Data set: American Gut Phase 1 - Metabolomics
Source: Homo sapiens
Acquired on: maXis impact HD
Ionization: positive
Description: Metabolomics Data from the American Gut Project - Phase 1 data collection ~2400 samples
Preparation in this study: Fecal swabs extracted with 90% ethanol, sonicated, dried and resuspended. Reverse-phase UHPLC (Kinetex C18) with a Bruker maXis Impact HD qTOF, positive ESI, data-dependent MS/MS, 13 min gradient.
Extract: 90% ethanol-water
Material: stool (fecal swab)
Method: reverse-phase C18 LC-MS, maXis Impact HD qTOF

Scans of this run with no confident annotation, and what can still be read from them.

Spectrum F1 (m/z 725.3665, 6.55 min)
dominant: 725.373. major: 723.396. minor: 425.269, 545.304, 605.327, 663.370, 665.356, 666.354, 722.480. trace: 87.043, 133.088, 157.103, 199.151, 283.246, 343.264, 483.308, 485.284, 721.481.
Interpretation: Losses from the precursor: C6H12O6 to 545.304.

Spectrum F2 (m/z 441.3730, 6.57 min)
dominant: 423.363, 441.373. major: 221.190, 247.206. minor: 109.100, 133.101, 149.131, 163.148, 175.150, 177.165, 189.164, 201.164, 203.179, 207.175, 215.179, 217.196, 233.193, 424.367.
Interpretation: Tentatively Soyaspongenol C, CC1(C)C=CC2(C)CCC3(C)C(=CCC4C5(C)CCC(O)C(C)(CO)C5CCC43C)C2C1 or a related isomer (C30H48O2, [M+H]+). Likely class: Prenol lipids.
Chance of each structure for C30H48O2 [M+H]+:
Soyaspongenol C, CC1(C)C=CC2(C)CCC3(C)C(=CCC4C5(C)CCC(O)C(C)(CO)C5CCC43C)C2C1 27%
CC1(C)CCC23CCC4(C)C(CCC5C6(C)CC(=O)CC(C)(C)C6CCC54C)C2C1OC3 11%
allobetulone, CC1(C)CCC23CCC4(C)C(CCC5C6(C)CCC(=O)C(C)(C)C6CCC54C)C2C1OC3 8%
something else 54%
Peaks:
133.101: C10H13+
163.148: C12H19+
189.164: C14H21+
201.164: C15H21+
203.179: C15H23+
207.175: C14H23O+
215.179: C16H23+
217.196: C16H25+
221.190: C15H25O+
247.206: C17H27O+
423.363: C30H47O+ (loss of H2O)
441.373: C30H49O2+ (precursor)

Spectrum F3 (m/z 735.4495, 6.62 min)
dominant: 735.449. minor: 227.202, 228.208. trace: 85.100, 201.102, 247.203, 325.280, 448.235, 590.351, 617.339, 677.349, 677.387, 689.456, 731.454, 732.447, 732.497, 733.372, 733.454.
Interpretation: Tentative composition C35H68NaO14+. This ion alone may not settle the call.

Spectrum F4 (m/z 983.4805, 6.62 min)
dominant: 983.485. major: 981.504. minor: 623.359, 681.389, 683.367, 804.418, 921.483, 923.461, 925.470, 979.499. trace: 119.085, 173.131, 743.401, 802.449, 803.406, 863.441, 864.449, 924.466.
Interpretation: Tentative composition C47H76NaO20+.

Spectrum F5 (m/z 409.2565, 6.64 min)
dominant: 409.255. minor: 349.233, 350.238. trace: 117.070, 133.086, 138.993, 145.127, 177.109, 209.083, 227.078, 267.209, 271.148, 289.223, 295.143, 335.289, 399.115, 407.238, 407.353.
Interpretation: Tentative composition C21H38NaO6+.

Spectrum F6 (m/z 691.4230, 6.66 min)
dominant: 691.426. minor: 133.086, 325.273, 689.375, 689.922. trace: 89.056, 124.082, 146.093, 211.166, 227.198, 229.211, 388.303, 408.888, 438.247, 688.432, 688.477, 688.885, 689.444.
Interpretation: Tentative composition C33H64NaO13+. This ion alone may not settle the call.

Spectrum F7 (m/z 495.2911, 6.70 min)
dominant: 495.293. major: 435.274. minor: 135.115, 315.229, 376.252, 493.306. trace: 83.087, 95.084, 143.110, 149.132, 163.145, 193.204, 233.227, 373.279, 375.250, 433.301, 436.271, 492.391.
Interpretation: Tentative composition C25H44NaO8+. This scan alone may not settle the call.
Peaks:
149.132: C11H17+
315.229: C19H32NaO2+
375.250: C21H36NaO4+
435.274: C25H39O6+ (loss of H5NaO2)
495.293: C25H44NaO8+ (precursor)

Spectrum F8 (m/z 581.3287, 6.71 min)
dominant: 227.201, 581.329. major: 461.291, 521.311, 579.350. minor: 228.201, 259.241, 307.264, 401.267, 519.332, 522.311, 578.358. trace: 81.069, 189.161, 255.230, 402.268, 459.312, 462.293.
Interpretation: Tentative composition C29H50NaO10+. This scan alone may not settle the call.
Peaks:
81.069: C6H9+
227.201: C14H27O2+
259.241: C19H31+
307.264: C20H35O2+
401.267: C23H38NaO4+
459.312: C28H43O5+
461.291: C27H41O6+
521.311: C29H45O8+ (loss of H5NaO2)
581.329: C29H50NaO10+ (precursor)

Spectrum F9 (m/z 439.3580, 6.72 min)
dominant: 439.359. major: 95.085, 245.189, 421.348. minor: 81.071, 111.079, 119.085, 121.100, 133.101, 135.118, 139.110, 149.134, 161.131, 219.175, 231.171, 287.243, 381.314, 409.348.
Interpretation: The ion is C30H47O2+.

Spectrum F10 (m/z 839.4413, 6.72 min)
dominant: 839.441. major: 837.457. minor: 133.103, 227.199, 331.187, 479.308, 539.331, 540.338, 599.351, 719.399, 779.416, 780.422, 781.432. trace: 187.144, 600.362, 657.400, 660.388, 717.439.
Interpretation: Tentative composition C41H68NaO16+. This scan alone may not settle the call.

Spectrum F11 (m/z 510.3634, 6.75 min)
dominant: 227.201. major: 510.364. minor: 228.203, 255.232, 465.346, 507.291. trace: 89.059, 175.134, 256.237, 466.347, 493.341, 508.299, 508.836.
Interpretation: Tentative composition C25H52NO9+.
Chance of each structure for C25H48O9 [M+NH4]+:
CCCCCCCCCCCC(=O)OCCOCCOCCOCCOCCOCC(=O)OC 42%
CCCCCCCCCCCC(=O)OCCOCCOCCOCCOCCOCCC(=O)O 12%
something else 46%
Peaks:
227.201: C14H27O2+
255.232: C16H31O2+
510.364: C25H52NO9+ (precursor)

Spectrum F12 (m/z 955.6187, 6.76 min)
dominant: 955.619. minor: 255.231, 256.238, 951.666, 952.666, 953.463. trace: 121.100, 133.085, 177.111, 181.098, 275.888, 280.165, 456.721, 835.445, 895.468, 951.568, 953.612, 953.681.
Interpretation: The ion is C46H92NaO18+. This ion alone may not settle the call.

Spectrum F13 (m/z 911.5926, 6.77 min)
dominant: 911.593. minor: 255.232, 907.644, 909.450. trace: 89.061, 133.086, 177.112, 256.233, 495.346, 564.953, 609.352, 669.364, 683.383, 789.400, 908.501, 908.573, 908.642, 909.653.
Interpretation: Tentatively CCCCCCCCCCCCCC(=O)OCCOCCOCCOCCOCCOCCOCCOCCOCCOCCOCCOCCOCCOCCOCCO or a related isomer (C44H88O17, [M+Na]+).

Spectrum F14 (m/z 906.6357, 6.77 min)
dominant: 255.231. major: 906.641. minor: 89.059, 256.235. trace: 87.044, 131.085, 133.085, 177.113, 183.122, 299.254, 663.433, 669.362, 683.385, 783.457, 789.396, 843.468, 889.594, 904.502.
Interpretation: Tentative composition C44H92NO17+. This ion alone may not settle the call.
Peaks:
89.059: C4H9O2+
255.231: C16H31O2+

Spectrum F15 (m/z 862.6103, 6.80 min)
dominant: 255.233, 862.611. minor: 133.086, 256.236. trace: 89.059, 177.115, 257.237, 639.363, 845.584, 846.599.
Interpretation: [M+NH4]+ of C42H84O16; probably CCCCCCCCCCCCCC(=O)OCCOCCOCCOCCOCCOCCOCCOCCOCCOCCOCCOCCOCCOCCO or a near isomer. Likely class: Fatty Acyls.
Chance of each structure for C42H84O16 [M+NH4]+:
CCCCCCCCCCCCCC(=O)OCCOCCOCCOCCOCCOCCOCCOCCOCCOCCOCCOCCOCCOCCO 78%
something else 22%
Peaks:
89.059: C4H9O2+
133.086: C6H13O3+
255.233: C16H31O2+
862.611: C42H88NO16+ (precursor)

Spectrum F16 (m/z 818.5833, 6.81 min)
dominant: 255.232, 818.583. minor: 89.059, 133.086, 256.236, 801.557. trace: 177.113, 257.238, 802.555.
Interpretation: [M+NH4]+ of C40H80O15; probably CCCCCCCCCCCCCC(=O)OCCOCCOCCOCCOCCOCCOCCOCCOCCOCCOCCOCCOCCO or a near isomer. Likely class: Fatty Acyls.
Chance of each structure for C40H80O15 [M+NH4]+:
CCCCCCCCCCCCCC(=O)OCCOCCOCCOCCOCCOCCOCCOCCOCCOCCOCCOCCOCCO 78%
something else 22%
Peaks:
89.059: C4H9O2+
133.086: C6H13O3+
255.232: C16H31O2+
801.557: C40H81O15+ (loss of NH3)
818.583: C40H84NO15+ (precursor)

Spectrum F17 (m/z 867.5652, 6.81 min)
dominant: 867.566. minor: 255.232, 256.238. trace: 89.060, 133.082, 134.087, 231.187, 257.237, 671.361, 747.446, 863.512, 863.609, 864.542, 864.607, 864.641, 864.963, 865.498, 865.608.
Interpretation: Tentative composition C42H84NaO16+. This ion alone may not settle the call.

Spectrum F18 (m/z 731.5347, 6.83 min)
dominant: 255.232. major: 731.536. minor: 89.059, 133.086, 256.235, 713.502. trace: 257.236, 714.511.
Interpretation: Fragments with one fitting formula: 133.086 C6H13O3+, 89.059 C4H9O2+. Candidate ion formulas, none certain: C46H71N2O5+ (75% of fragment height).

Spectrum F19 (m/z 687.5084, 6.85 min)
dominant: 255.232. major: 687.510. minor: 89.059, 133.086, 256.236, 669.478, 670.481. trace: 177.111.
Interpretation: Tentative composition C35H73O12+. The selected precursor is its M+2 isotope peak.

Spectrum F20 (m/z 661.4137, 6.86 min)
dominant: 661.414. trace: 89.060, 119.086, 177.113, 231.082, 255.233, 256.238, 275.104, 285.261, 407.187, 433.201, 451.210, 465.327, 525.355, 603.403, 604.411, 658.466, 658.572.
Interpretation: The ion is C32H62NaO12+. This scan alone may not settle the call.

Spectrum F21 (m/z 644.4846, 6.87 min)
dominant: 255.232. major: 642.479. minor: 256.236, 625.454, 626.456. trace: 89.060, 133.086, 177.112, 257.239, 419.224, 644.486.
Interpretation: Tentative composition C34H71KNO7+. This ion alone may not settle the call.
Peaks:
255.232: C16H31O2+
644.486: C34H71KNO7+ (precursor)

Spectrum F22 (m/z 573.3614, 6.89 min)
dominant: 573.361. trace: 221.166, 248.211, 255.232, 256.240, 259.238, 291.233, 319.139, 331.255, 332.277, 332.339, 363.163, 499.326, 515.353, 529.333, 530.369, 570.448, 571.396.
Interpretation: The ion is C28H54NaO10+. This scan alone may not settle the call.

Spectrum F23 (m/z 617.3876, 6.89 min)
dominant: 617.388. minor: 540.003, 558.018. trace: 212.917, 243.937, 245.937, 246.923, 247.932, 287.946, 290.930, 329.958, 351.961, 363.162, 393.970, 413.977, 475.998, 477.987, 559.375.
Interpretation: Tentative composition C30H58NaO11+. This scan alone may not settle the call.

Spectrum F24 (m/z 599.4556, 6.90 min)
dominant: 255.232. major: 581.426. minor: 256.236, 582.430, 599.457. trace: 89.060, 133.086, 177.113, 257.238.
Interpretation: Tentative composition C31H65O10+. The selected precursor is its M+2 isotope peak.

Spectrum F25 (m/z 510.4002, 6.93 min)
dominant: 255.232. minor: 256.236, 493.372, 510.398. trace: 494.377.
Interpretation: Tentatively CCCCCCCCCCCCCC(=O)OCCOCCOCCOCCOCCOCCO or a related isomer (C26H52O8, [M+NH4]+). Likely class: Fatty Acyls.
Chance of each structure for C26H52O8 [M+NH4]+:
CCCCCCCCCCCCCC(=O)OCCOCCOCCOCCOCCOCCO 60%
something else 40%
Peaks:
255.232: C16H31O2+
493.372: C26H53O8+ (loss of NH3)
510.398: C26H56NO8+ (precursor)
